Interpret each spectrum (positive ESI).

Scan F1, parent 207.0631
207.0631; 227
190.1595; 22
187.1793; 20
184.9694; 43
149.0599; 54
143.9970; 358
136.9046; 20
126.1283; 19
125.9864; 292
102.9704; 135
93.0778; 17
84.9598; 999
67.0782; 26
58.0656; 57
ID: Best ion formula, uncertain: C9H12NaO4+. Another ion of the same compound would help confirm this. Much of the strong signal is not assigned to this ion. It comes off at 2.2 min.

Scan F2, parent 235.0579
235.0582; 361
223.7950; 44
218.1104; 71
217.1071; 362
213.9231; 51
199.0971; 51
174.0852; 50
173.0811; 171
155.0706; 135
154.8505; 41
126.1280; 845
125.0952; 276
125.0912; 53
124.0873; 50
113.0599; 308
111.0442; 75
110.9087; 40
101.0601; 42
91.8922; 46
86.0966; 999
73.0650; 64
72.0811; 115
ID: Fragments with one fitting formula: 155.0706 C8H11O3+, 113.0599 C6H9O2+, 111.0442 C6H7O2+, 86.0966 C5H12N+, 73.0650 C4H9O+, 72.0811 C4H10N+. Possible markers: 86.0966 (leucine or isoleucine immonium). No confident formula. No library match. It comes off at 2.8 min.

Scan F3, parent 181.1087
181.1088; 276 C8H13N4O+ precursor
165.1134; 170
164.1182; 345
163.0978; 169 C8H11N4+ (H2O lost)
159.9693; 172
141.9586; 196
140.9961; 273
140.1184; 163
139.9882; 934
139.1233; 159
139.0982; 566 C6H11N4+ (C2H2O lost)
139.0743; 305 C6H9N3O+•
139.0618; 264 C5H7N4O+ (C3H6 lost)
138.1028; 451 C7H12N3+ (HNCO lost)
137.0825; 226 C6H9N4+ (C2H4O lost)
136.0872; 308 C7H10N3+ (CH3NO lost)
131.9744; 216
124.0872; 223 C6H10N3+ (C2H3NO lost)
123.0917; 324 C7H11N2+ (CH2N2O lost)
122.0713; 503 C6H8N3+ (C2H5NO lost)
118.9674; 298
116.9721; 999
113.9639; 999
112.0870; 431 C5H10N3+ (C3H3NO lost)
111.0919; 260 C6H11N2+ (C2H2N2O lost)
110.0714; 296 C5H8N3+ (C3H5NO lost)
99.0552; 278 C4H7N2O+ (C4H6N2 lost)
98.9615; 205
98.0713; 255 C4H8N3+ (C4H5NO lost)
97.0761; 378 C5H9N2+ (C3H4N2O lost)
96.0556; 186 C4H6N3+ (C4H7NO lost)
95.0605; 272 C5H7N2+ (C3H6N2O lost)
85.0762; 205 C4H9N2+ (C4H4N2O lost)
83.0606; 305 C4H7N2+ (C4H6N2O lost)
59.0608; 214 C2H7N2+ (C6H6N2O lost)
58.0656; 183 C3H8N+ (C5H5N3O lost)
ID: Ion formula C8H13N4O+; adduct and structure open. Another ion of the same compound would help confirm this. Confidence 0.97. It comes off at 8.2 min.

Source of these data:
Species: Homo sapiens
Acquired on: Q Exactive
Sample: material: serum
Study: U19 T1000 Serum Untargeted Metabolomics
